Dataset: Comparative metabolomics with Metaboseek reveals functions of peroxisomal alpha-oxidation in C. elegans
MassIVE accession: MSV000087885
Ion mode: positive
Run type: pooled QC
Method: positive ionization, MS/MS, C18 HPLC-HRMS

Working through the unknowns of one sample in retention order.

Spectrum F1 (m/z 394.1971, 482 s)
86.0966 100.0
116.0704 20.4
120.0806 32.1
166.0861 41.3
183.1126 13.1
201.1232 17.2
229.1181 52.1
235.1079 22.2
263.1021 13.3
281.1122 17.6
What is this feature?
Likely formula C19H27N3O6 ([M+H]+, ion C19H28N3O6+).
Ranked candidates for C19H27N3O6 [M+H]+: Ile-Asp-Phe, CCC(C)C(N)C(=O)NC(CC(=O)O)C(=O)NC(Cc1ccccc1)C(=O)O, p=0.30; Leu-Asp-Phe, CC(C)CC(N)C(=O)NC(CC(=O)O)C(=O)NC(Cc1ccccc1)C(=O)O, p=0.12; none of these, p=0.58
Peak assignments: 281.1122 = C13H17N2O5+; 263.1021 = C13H15N2O4+; 235.1079 = C12H15N2O3+; 229.1181 = C10H17N2O4+; 201.1232 = C9H17N2O3+; 183.1126 = C9H15N2O2+; 166.0861 = C9H12NO2+; 120.0806 = C8H10N+; 116.0704 = C5H10NO2+; 86.0966 = C5H12N+

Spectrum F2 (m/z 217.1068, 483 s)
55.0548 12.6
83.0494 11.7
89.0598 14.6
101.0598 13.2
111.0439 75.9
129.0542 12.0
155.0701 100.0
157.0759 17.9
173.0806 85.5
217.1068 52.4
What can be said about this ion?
[M+H]+ of C10H16O5; best candidate, uncertain: Lactone G (AA-DEG), O=C1CCCCC(=O)OCCOCCO1.
Ranked candidates for C10H16O5 [M+H]+: Lactone G (AA-DEG), O=C1CCCCC(=O)OCCOCCO1, p=0.61; none of these, p=0.39
Peak assignments: 217.1068 = C10H17O5+ precursor; 173.0806 = C8H13O4+ (loss of C2H4O); 155.0701 = C8H11O3+ (loss of C2H6O2); 129.0542 = C6H9O3+ (loss of C4H8O2); 111.0439 = C6H7O2+; 101.0598 = C5H9O2+; 89.0598 = C4H9O2+; 83.0494 = C5H7O+; 55.0548 = C4H7+

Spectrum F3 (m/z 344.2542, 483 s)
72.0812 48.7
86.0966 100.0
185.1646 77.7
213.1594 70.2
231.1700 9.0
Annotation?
[M+H]+ of C17H33N3O4; a weak lead is Val-Leu-Ile, CCC(C)C(NC(=O)C(CC(C)C)NC(=O)C(N)C(C)C)C(=O)O or something close to it.
Ranked candidates for C17H33N3O4 [M+H]+: Val-Ile-Ile, CCC(C)C(NC(=O)C(NC(=O)C(N)C(C)C)C(C)CC)C(=O)O, p=0.06; Val-Ile-Leu, CCC(C)C(NC(=O)C(N)C(C)C)C(=O)NC(CC(C)C)C(=O)O, p=0.04; Val-Leu-Ile, CCC(C)C(NC(=O)C(CC(C)C)NC(=O)C(N)C(C)C)C(=O)O, p=0.03; none of these, p=0.87
Peak assignments: 231.1700 = C11H23N2O3+; 213.1594 = C11H21N2O2+; 185.1646 = C10H21N2O+; 86.0966 = C5H12N+; 72.0812 = C4H10N+

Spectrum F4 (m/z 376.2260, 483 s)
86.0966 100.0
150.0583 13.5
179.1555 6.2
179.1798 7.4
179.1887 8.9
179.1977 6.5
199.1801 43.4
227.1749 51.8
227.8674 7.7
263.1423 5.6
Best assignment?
[M+H]+ of C17H33N3O4S; a weak lead is Leu-Ile-Met, CCC(C)C(NC(=O)C(N)CC(C)C)C(=O)NC(CCSC)C(=O)O or something close to it.
Peak assignments: 263.1423 = C11H23N2O3S+; 227.1749 = C12H23N2O2+; 199.1801 = C11H23N2O+; 179.1798 = C13H23+; 150.0583 = C5H12NO2S+; 86.0966 = C5H12N+

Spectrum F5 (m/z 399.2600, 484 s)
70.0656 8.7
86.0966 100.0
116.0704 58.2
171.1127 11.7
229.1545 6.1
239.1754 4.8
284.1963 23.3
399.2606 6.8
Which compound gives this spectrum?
[M+H]+ of C19H34N4O5; a weak lead is Ile-Gly-Leu-Pro, CCC(C)C(N)C(=O)NCC(=O)NC(CC(C)C)C(=O)N1CCCC1C(=O)O or something close to it.
Peak assignments: 399.2606 = C19H35N4O5+ precursor; 284.1963 = C14H26N3O3+; 239.1754 = C13H23N2O2+; 229.1545 = C11H21N2O3+; 171.1127 = C8H15N2O2+; 116.0704 = C5H10NO2+; 86.0966 = C5H12N+; 70.0656 = C4H8N+

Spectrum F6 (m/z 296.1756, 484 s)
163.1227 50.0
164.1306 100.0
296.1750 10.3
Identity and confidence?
Tentative formulas, best first: C18H22N3O+ 0.68. The first would be C18H21N3O as [M+H]+. Small ions: 163.1227 C10H15N2+.

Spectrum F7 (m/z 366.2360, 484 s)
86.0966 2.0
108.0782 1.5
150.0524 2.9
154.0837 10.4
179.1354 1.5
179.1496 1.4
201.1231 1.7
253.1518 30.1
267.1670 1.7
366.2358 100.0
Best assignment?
Likely formula C17H33N3O4 ([M+Na]+, ion C17H33N3NaO4+).
Peak assignments: 366.2358 = C17H33N3NaO4+ precursor; 267.1670 = C12H24N2NaO3+ (loss of C5H9NO); 253.1518 = C11H22N2NaO3+; 201.1231 = C9H17N2O3+; 154.0837 = C6H13NNaO2+; 150.0524 = C6H9NNaO2+; 108.0782 = C5H11NNa+; 86.0966 = C5H12N+

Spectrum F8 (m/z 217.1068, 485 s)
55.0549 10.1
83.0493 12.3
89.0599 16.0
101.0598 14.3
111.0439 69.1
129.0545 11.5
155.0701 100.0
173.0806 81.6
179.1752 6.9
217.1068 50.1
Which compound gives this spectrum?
[M+H]+ of C10H16O5; best candidate, uncertain: Lactone G (AA-DEG), O=C1CCCCC(=O)OCCOCCO1.
Ranked candidates for C10H16O5 [M+H]+: Lactone G (AA-DEG), O=C1CCCCC(=O)OCCOCCO1, p=0.61; none of these, p=0.39
Peak assignments: 217.1068 = C10H17O5+ precursor; 173.0806 = C8H13O4+ (loss of C2H4O); 155.0701 = C8H11O3+ (loss of C2H6O2); 129.0545 = C6H9O3+ (loss of C4H8O2); 111.0439 = C6H7O2+; 101.0598 = C5H9O2+; 89.0599 = C4H9O2+; 83.0493 = C5H7O+; 55.0549 = C4H7+

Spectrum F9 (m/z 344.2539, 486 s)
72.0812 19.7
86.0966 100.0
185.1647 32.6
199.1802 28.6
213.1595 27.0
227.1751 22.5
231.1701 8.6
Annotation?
[M+H]+ of C17H33N3O4; a weak lead is Val-Leu-Ile, CCC(C)C(NC(=O)C(CC(C)C)NC(=O)C(N)C(C)C)C(=O)O or something close to it.
Peak assignments: 231.1701 = C11H23N2O3+; 227.1751 = C12H23N2O2+; 213.1595 = C11H21N2O2+; 199.1802 = C11H23N2O+; 185.1647 = C10H21N2O+; 86.0966 = C5H12N+; 72.0812 = C4H10N+

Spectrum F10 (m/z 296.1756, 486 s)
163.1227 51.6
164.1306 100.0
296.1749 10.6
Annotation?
Tentative formulas, best first: C18H22N3O+ 0.39. Small ions: 163.1227 C10H15N2+.

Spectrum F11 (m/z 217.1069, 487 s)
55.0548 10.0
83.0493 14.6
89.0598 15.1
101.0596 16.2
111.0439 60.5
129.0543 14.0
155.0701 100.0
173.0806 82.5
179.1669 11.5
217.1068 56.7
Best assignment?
[M+H]+ of C10H16O5; best candidate, uncertain: Lactone G (AA-DEG), O=C1CCCCC(=O)OCCOCCO1.
Ranked candidates for C10H16O5 [M+H]+: Lactone G (AA-DEG), O=C1CCCCC(=O)OCCOCCO1, p=0.60; none of these, p=0.40
Peak assignments: 217.1068 = C10H17O5+ precursor; 173.0806 = C8H13O4+ (loss of C2H4O); 155.0701 = C8H11O3+ (loss of C2H6O2); 129.0543 = C6H9O3+ (loss of C4H8O2); 111.0439 = C6H7O2+; 101.0596 = C5H9O2+; 89.0598 = C4H9O2+; 83.0493 = C5H7O+; 55.0548 = C4H7+

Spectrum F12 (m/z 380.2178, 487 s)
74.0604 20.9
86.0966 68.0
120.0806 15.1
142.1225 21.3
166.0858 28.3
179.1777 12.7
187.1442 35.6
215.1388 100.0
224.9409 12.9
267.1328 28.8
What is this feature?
[M+H]+ of C19H29N3O5; a weak lead is Ile-Thr-Phe, CCC(C)C(N)C(=O)NC(C(=O)NC(Cc1ccccc1)C(=O)O)C(C)O or something close to it.
Ranked candidates for C19H29N3O5 [M+H]+: Ile-Thr-Phe, CCC(C)C(N)C(=O)NC(C(=O)NC(Cc1ccccc1)C(=O)O)C(C)O, p=0.55; Leu-Thr-Phe, CC(C)CC(N)C(=O)NC(C(=O)NC(Cc1ccccc1)C(=O)O)C(C)O, p=0.08; none of these, p=0.37
Peak assignments: 267.1328 = C13H19N2O4+; 215.1388 = C10H19N2O3+; 187.1442 = C9H19N2O2+; 166.0858 = C9H12NO2+; 142.1225 = C8H16NO+; 120.0806 = C8H10N+; 86.0966 = C5H12N+; 74.0604 = C3H8NO+

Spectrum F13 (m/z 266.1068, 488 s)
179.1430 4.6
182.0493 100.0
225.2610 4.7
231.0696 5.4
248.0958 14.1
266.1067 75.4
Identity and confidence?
Likely CSc1nc(NCC=C(C)CO)c2[nH]cnc2n1 (C11H15N5OS, [M+H]+). Likely class: Imidazopyrimidines.
Ranked candidates for C11H15N5OS [M+H]+: CSc1nc(NCC=C(C)CO)c2[nH]cnc2n1, p=0.78; none of these, p=0.22
Peak assignments: 266.1067 = C11H16N5OS+ precursor; 248.0958 = C11H14N5S+ (loss of H2O); 231.0696 = C11H11N4S+ (loss of H2O + NH3); 182.0493 = C6H8N5S+ (loss of C5H8O)

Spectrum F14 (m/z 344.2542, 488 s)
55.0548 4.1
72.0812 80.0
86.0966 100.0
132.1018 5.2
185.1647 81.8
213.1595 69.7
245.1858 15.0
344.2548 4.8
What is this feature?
[M+H]+ of C17H33N3O4; a weak lead is Val-Leu-Ile, CCC(C)C(NC(=O)C(CC(C)C)NC(=O)C(N)C(C)C)C(=O)O or something close to it.
Ranked candidates for C17H33N3O4 [M+H]+: Val-Ile-Ile, CCC(C)C(NC(=O)C(NC(=O)C(N)C(C)C)C(C)CC)C(=O)O, p=0.06; Val-Ile-Leu, CCC(C)C(NC(=O)C(N)C(C)C)C(=O)NC(CC(C)C)C(=O)O, p=0.04; Val-Leu-Ile, CCC(C)C(NC(=O)C(CC(C)C)NC(=O)C(N)C(C)C)C(=O)O, p=0.03; none of these, p=0.87
Peak assignments: 344.2548 = C17H34N3O4+ precursor; 245.1858 = C12H25N2O3+ (loss of C5H9NO); 213.1595 = C11H21N2O2+; 185.1647 = C10H21N2O+; 132.1018 = C6H14NO2+; 86.0966 = C5H12N+; 72.0812 = C4H10N+; 55.0548 = C4H7+

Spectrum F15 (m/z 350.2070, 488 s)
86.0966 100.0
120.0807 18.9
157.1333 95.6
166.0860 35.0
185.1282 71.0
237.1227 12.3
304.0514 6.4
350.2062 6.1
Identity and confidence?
[M+H]+ of C18H27N3O4; probably Ile-Ala-Phe, CCC(C)C(N)C(=O)NC(C)C(=O)NC(Cc1ccccc1)C(=O)O or a near isomer. Likely class: Polypeptides.
Ranked candidates for C18H27N3O4 [M+H]+: Ile-Ala-Phe, CCC(C)C(N)C(=O)NC(C)C(=O)NC(Cc1ccccc1)C(=O)O, p=0.72; Leu-Ala-Phe, CC(C)CC(N)C(=O)NC(C)C(=O)NC(Cc1ccccc1)C(=O)O, p=0.06; none of these, p=0.22
Peak assignments: 350.2062 = C18H28N3O4+ precursor; 237.1227 = C12H17N2O3+; 185.1282 = C9H17N2O2+; 166.0860 = C9H12NO2+; 157.1333 = C8H17N2O+; 120.0807 = C8H10N+; 86.0966 = C5H12N+

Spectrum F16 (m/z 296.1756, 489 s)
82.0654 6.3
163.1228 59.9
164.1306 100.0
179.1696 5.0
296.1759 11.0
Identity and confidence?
Tentative formulas, best first: C18H22N3O+ 0.39. Small ions: 163.1228 C10H15N2+, 82.0654 C5H8N+.

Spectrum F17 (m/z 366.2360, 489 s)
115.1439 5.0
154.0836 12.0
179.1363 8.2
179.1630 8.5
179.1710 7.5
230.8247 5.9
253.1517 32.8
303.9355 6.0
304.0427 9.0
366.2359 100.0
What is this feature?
The ion is C17H33N3NaO4+. This scan alone may not settle the call.

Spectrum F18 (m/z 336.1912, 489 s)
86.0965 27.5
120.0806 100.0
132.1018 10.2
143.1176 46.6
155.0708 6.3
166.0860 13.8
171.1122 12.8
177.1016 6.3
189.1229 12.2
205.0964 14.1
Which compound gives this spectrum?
[M+H]+ of C17H25N3O4; a weak lead is Gly-Leu-Phe, CC(C)CC(NC(=O)CN)C(=O)NC(Cc1ccccc1)C(=O)O or something close to it.
Ranked candidates for C17H25N3O4 [M+H]+: Gly-Leu-Phe, CC(C)CC(NC(=O)CN)C(=O)NC(Cc1ccccc1)C(=O)O, p=0.29; Gly-Phe-Leu, CC(C)CC(NC(=O)C(Cc1ccccc1)NC(=O)CN)C(=O)O, p=0.05; Gly-Phe-Ile, CCC(C)C(NC(=O)C(Cc1ccccc1)NC(=O)CN)C(=O)O, p=0.05; Gly-Ile-Phe, CCC(C)C(NC(=O)CN)C(=O)NC(Cc1ccccc1)C(=O)O, p=0.05; none of these, p=0.56
Peak assignments: 205.0964 = C11H13N2O2+; 189.1229 = C8H17N2O3+; 177.1016 = C10H13N2O+; 171.1122 = C8H15N2O2+; 166.0860 = C9H12NO2+; 155.0708 = C8H11O3+; 143.1176 = C7H15N2O+; 132.1018 = C6H14NO2+; 120.0806 = C8H10N+; 86.0965 = C5H12N+

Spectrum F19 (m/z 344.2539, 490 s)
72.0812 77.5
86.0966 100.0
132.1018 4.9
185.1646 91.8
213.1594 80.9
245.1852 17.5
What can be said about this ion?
[M+H]+ of C17H33N3O4; a weak lead is Val-Leu-Ile, CCC(C)C(NC(=O)C(CC(C)C)NC(=O)C(N)C(C)C)C(=O)O or something close to it. Likely class: Polypeptides.
Ranked candidates for C17H33N3O4 [M+H]+: Val-Ile-Ile, CCC(C)C(NC(=O)C(NC(=O)C(N)C(C)C)C(C)CC)C(=O)O, p=0.06; Val-Ile-Leu, CCC(C)C(NC(=O)C(N)C(C)C)C(=O)NC(CC(C)C)C(=O)O, p=0.04; Val-Leu-Ile, CCC(C)C(NC(=O)C(CC(C)C)NC(=O)C(N)C(C)C)C(=O)O, p=0.03; none of these, p=0.87
Peak assignments: 245.1852 = C12H25N2O3+ (loss of C5H9NO); 213.1594 = C11H21N2O2+; 185.1646 = C10H21N2O+; 132.1018 = C6H14NO2+; 86.0966 = C5H12N+; 72.0812 = C4H10N+

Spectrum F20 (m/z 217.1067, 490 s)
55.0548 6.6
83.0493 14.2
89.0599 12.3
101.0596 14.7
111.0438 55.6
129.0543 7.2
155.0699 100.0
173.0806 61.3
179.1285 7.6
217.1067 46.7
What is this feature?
[M+H]+ of C10H16O5; best candidate, uncertain: Lactone G (AA-DEG), O=C1CCCCC(=O)OCCOCCO1.
Ranked candidates for C10H16O5 [M+H]+: Lactone G (AA-DEG), O=C1CCCCC(=O)OCCOCCO1, p=0.61; none of these, p=0.39
Peak assignments: 217.1067 = C10H17O5+ precursor; 173.0806 = C8H13O4+ (loss of C2H4O); 155.0699 = C8H11O3+ (loss of C2H6O2); 129.0543 = C6H9O3+ (loss of C4H8O2); 111.0438 = C6H7O2+; 101.0596 = C5H9O2+; 89.0599 = C4H9O2+; 83.0493 = C5H7O+; 55.0548 = C4H7+

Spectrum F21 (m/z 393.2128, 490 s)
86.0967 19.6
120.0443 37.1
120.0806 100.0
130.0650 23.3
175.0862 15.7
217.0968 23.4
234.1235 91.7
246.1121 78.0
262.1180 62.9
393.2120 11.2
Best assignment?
[M+H]+ of C19H28N4O5; a weak lead is Asn-Phe-Leu, CC(C)CC(NC(=O)C(Cc1ccccc1)NC(=O)C(N)CC(N)=O)C(=O)O or something close to it.
Ranked candidates for C19H28N4O5 [M+H]+: Asn-Phe-Leu, CC(C)CC(NC(=O)C(Cc1ccccc1)NC(=O)C(N)CC(N)=O)C(=O)O, p=0.32; Asn-Phe-Ile, CCC(C)C(NC(=O)C(Cc1ccccc1)NC(=O)C(N)CC(N)=O)C(=O)O, p=0.09; none of these, p=0.59
Peak assignments: 393.2120 = C19H29N4O5+ precursor; 262.1180 = C13H16N3O3+; 246.1121 = C14H16NO3+; 234.1235 = C12H16N3O2+; 217.0968 = C12H13N2O2+; 175.0862 = C10H11N2O+; 130.0650 = C9H8N+; 120.0806 = C8H10N+; 120.0443 = C7H6NO+; 86.0967 = C5H12N+

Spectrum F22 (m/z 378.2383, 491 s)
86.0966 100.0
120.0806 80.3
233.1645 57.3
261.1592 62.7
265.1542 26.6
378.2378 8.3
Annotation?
[M+H]+ of C20H31N3O4; a weak lead is Ile-Phe-Val, CCC(C)C(N)C(=O)NC(Cc1ccccc1)C(=O)NC(C(=O)O)C(C)C or something close to it.
Ranked candidates for C20H31N3O4 [M+H]+: Ile-Phe-Val, CCC(C)C(N)C(=O)NC(Cc1ccccc1)C(=O)NC(C(=O)O)C(C)C, p=0.56; none of these, p=0.44
Peak assignments: 378.2378 = C20H32N3O4+ precursor; 265.1542 = C14H21N2O3+; 261.1592 = C15H21N2O2+; 233.1645 = C14H21N2O+; 120.0806 = C8H10N+; 86.0966 = C5H12N+

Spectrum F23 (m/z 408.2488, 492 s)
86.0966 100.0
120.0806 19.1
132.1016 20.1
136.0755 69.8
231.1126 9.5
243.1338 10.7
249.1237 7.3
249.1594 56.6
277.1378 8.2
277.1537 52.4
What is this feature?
[M+H]+ of C21H33N3O5; a weak lead is Tyr-Leu-Ile, CCC(C)C(NC(=O)C(CC(C)C)NC(=O)C(N)Cc1ccc(O)cc1)C(=O)O or something close to it.
Ranked candidates for C21H33N3O5 [M+H]+: Tyr-Leu-Leu, CC(C)CC(NC(=O)C(CC(C)C)NC(=O)C(N)Cc1ccc(O)cc1)C(=O)O, p=0.04; Tyr-Leu-Ile, CCC(C)C(NC(=O)C(CC(C)C)NC(=O)C(N)Cc1ccc(O)cc1)C(=O)O, p=0.04; Neurotensin 11-13, CCC(C)C(NC(=O)C(N)Cc1ccc(O)cc1)C(=O)NC(CC(C)C)C(=O)O, p=0.03; Leu-Tyr-Ile, CCC(C)C(NC(=O)C(Cc1ccc(O)cc1)NC(=O)C(N)CC(C)C)C(=O)O, p=0.03; none of these, p=0.86
Peak assignments: 277.1537 = C15H21N2O3+; 249.1594 = C14H21N2O2+; 249.1237 = C13H17N2O3+; 243.1338 = C11H19N2O4+; 231.1126 = C13H15N2O2+; 136.0755 = C8H10NO+; 132.1016 = C6H14NO2+; 120.0806 = C8H10N+; 86.0966 = C5H12N+

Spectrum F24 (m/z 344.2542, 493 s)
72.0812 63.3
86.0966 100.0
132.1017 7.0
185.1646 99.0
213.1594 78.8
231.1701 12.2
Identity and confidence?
[M+H]+ of C17H33N3O4; a weak lead is Val-Leu-Ile, CCC(C)C(NC(=O)C(CC(C)C)NC(=O)C(N)C(C)C)C(=O)O or something close to it. Likely class: Polypeptides.
Ranked candidates for C17H33N3O4 [M+H]+: Val-Ile-Ile, CCC(C)C(NC(=O)C(NC(=O)C(N)C(C)C)C(C)CC)C(=O)O, p=0.06; Val-Ile-Leu, CCC(C)C(NC(=O)C(N)C(C)C)C(=O)NC(CC(C)C)C(=O)O, p=0.04; Val-Leu-Ile, CCC(C)C(NC(=O)C(CC(C)C)NC(=O)C(N)C(C)C)C(=O)O, p=0.03; none of these, p=0.87
Peak assignments: 231.1701 = C11H23N2O3+; 213.1594 = C11H21N2O2+; 185.1646 = C10H21N2O+; 132.1017 = C6H14NO2+; 86.0966 = C5H12N+; 72.0812 = C4H10N+

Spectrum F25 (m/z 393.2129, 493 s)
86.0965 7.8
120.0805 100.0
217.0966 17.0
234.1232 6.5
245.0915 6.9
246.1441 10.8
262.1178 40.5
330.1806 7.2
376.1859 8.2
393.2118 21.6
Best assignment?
Likely formula C19H28N4O5 ([M+H]+, ion C19H29N4O5+).
Ranked candidates for C19H28N4O5 [M+H]+: Phe-Asn-Ile, CCC(C)C(NC(=O)C(CC(N)=O)NC(=O)C(N)Cc1ccccc1)C(=O)O, p=0.12; Phe-Asn-Leu, CC(C)CC(NC(=O)C(CC(N)=O)NC(=O)C(N)Cc1ccccc1)C(=O)O, p=0.04; none of these, p=0.84
Peak assignments: 393.2118 = C19H29N4O5+ precursor; 376.1859 = C19H26N3O5+ (loss of NH3); 330.1806 = C18H24N3O3+ (loss of CH5NO2); 262.1178 = C13H16N3O3+; 246.1441 = C10H20N3O4+; 245.0915 = C13H13N2O3+; 234.1232 = C12H16N3O2+; 217.0966 = C12H13N2O2+; 120.0805 = C8H10N+; 86.0965 = C5H12N+

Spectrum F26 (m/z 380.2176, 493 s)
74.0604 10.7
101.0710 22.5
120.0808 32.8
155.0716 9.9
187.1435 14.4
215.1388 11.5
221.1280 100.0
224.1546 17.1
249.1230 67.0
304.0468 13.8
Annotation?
[M+H]+ of C19H29N3O5; a weak lead is Phe-Leu-Thr, CC(C)CC(NC(=O)C(N)Cc1ccccc1)C(=O)NC(C(=O)O)C(C)O or something close to it. This scan alone may not settle the call.
Peak assignments: 249.1230 = C13H17N2O3+; 224.1546 = C17H20+•; 221.1280 = C12H17N2O2+; 215.1388 = C10H19N2O3+; 187.1435 = C9H19N2O2+; 120.0808 = C8H10N+; 101.0710 = C4H9N2O+; 74.0604 = C3H8NO+

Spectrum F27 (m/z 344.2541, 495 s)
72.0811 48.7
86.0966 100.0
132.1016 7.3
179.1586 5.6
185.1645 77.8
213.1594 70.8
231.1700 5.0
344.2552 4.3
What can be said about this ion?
[M+H]+ of C17H33N3O4; a weak lead is Val-Leu-Ile, CCC(C)C(NC(=O)C(CC(C)C)NC(=O)C(N)C(C)C)C(=O)O or something close to it.
Ranked candidates for C17H33N3O4 [M+H]+: Val-Ile-Ile, CCC(C)C(NC(=O)C(NC(=O)C(N)C(C)C)C(C)CC)C(=O)O, p=0.06; Val-Ile-Leu, CCC(C)C(NC(=O)C(N)C(C)C)C(=O)NC(CC(C)C)C(=O)O, p=0.04; Val-Leu-Ile, CCC(C)C(NC(=O)C(CC(C)C)NC(=O)C(N)C(C)C)C(=O)O, p=0.03; none of these, p=0.87
Peak assignments: 344.2552 = C17H34N3O4+ precursor; 231.1700 = C11H23N2O3+; 213.1594 = C11H21N2O2+; 185.1645 = C10H21N2O+; 132.1016 = C6H14NO2+; 86.0966 = C5H12N+; 72.0811 = C4H10N+

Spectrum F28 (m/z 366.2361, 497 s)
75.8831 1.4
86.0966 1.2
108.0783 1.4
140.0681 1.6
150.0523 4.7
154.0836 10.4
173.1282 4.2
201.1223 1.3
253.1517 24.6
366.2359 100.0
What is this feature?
[M+Na]+ of C17H33N3O4; a weak lead is Val-Leu-Ile, CCC(C)C(NC(=O)C(CC(C)C)NC(=O)C(N)C(C)C)C(=O)O or something close to it. This ion alone may not settle the call.
Peak assignments: 366.2359 = C17H33N3NaO4+ precursor; 253.1517 = C11H22N2NaO3+; 201.1223 = C9H17N2O3+; 173.1282 = C8H17N2O2+; 154.0836 = C6H13NNaO2+; 150.0523 = C6H9NNaO2+; 140.0681 = C5H11NNaO2+; 108.0783 = C5H11NNa+; 86.0966 = C5H12N+

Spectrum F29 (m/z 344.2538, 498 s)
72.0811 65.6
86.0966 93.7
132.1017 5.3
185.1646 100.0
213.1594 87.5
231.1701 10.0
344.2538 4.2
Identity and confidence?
[M+H]+ of C17H33N3O4; a weak lead is Val-Leu-Ile, CCC(C)C(NC(=O)C(CC(C)C)NC(=O)C(N)C(C)C)C(=O)O or something close to it. Likely class: Polypeptides.
Ranked candidates for C17H33N3O4 [M+H]+: Val-Ile-Ile, CCC(C)C(NC(=O)C(NC(=O)C(N)C(C)C)C(C)CC)C(=O)O, p=0.06; Val-Ile-Leu, CCC(C)C(NC(=O)C(N)C(C)C)C(=O)NC(CC(C)C)C(=O)O, p=0.04; Val-Leu-Ile, CCC(C)C(NC(=O)C(CC(C)C)NC(=O)C(N)C(C)C)C(=O)O, p=0.03; none of these, p=0.87
Peak assignments: 344.2538 = C17H34N3O4+ precursor; 231.1701 = C11H23N2O3+; 213.1594 = C11H21N2O2+; 185.1646 = C10H21N2O+; 132.1017 = C6H14NO2+; 86.0966 = C5H12N+; 72.0811 = C4H10N+

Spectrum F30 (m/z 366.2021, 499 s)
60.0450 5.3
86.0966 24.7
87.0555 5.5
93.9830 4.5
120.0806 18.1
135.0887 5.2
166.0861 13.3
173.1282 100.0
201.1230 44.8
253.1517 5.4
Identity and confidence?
[M+H]+ of C18H27N3O5; a weak lead is Ser-Leu-Phe, CC(C)CC(NC(=O)C(N)CO)C(=O)NC(Cc1ccccc1)C(=O)O or something close to it. Likely class: Polypeptides.
Ranked candidates for C18H27N3O5 [M+H]+: Ser-Leu-Phe, CC(C)CC(NC(=O)C(N)CO)C(=O)NC(Cc1ccccc1)C(=O)O, p=0.26; Ser-Ile-Phe, CCC(C)C(NC(=O)C(N)CO)C(=O)NC(Cc1ccccc1)C(=O)O, p=0.07; none of these, p=0.67
Peak assignments: 201.1230 = C9H17N2O3+; 173.1282 = C8H17N2O2+; 166.0861 = C9H12NO2+; 120.0806 = C8H10N+; 87.0555 = C3H7N2O+; 86.0966 = C5H12N+; 60.0450 = C2H6NO+

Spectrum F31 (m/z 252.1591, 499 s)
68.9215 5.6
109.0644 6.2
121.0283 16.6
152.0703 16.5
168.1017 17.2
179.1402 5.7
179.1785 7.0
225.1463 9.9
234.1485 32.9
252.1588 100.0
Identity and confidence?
Best ion formula, uncertain: C14H22NO3+.
Ranked candidates for C14H21NO3 [M+H]+: 6-(cyclohexylcarbamoyl)cyclohex-3-ene-1-carboxylic acid, O=C(O)C1CC=CCC1C(=O)NC1CCCCC1, p=0.11; (2,3-dimethoxyphenyl)-piperidin-4-ylmethanol, COc1cccc(C(O)C2CCNCC2)c1OC, p=0.04; none of these, p=0.85
Peak assignments: 252.1588 = C14H22NO3+ precursor; 234.1485 = C14H20NO2+ (loss of H2O); 168.1017 = C9H14NO2+ (loss of C5H8O); 152.0703 = C8H10NO2+; 121.0283 = C7H5O2+; 109.0644 = C7H9O+

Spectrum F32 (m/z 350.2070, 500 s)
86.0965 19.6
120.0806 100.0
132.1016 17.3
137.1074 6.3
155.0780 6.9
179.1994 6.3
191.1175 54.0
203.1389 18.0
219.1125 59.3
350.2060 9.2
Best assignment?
[M+H]+ of C18H27N3O4; a weak lead is Ala-Phe-Ile, CCC(C)C(NC(=O)C(Cc1ccccc1)NC(=O)C(C)N)C(=O)O or something close to it.
Ranked candidates for C18H27N3O4 [M+H]+: Ala-Phe-Leu, CC(C)CC(NC(=O)C(Cc1ccccc1)NC(=O)C(C)N)C(=O)O, p=0.16; Ala-Phe-Ile, CCC(C)C(NC(=O)C(Cc1ccccc1)NC(=O)C(C)N)C(=O)O, p=0.12; none of these, p=0.72
Peak assignments: 350.2060 = C18H28N3O4+ precursor; 219.1125 = C12H15N2O2+; 203.1389 = C9H19N2O3+; 191.1175 = C11H15N2O+; 137.1074 = C8H13N2+; 132.1016 = C6H14NO2+; 120.0806 = C8H10N+; 86.0965 = C5H12N+

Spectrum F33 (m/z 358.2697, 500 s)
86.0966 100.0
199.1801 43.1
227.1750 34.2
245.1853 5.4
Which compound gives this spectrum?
Likely formula C18H35N3O4 ([M+H]+, ion C18H36N3O4+).
Ranked candidates for C18H35N3O4 [M+H]+: Leu-leu-leu, CC(C)CC(N)C(=O)NC(CC(C)C)C(=O)NC(CC(C)C)C(=O)O, p=0.15; Ile-Ile-Ile, CCC(C)C(N)C(=O)NC(C(=O)NC(C(=O)O)C(C)CC)C(C)CC, p=0.04; none of these, p=0.81
Peak assignments: 245.1853 = C12H25N2O3+; 227.1750 = C12H23N2O2+; 199.1801 = C11H23N2O+; 86.0966 = C5H12N+

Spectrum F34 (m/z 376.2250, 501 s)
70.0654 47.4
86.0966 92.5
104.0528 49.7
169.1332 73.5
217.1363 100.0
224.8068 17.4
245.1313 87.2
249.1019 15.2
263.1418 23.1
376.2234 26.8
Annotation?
Tentative formulas, best first: C17H34N3O4S+ 0.11. Small ions: 169.1332 C9H17N2O+, 86.0966 C5H12N+, 70.0654 C4H8N+.
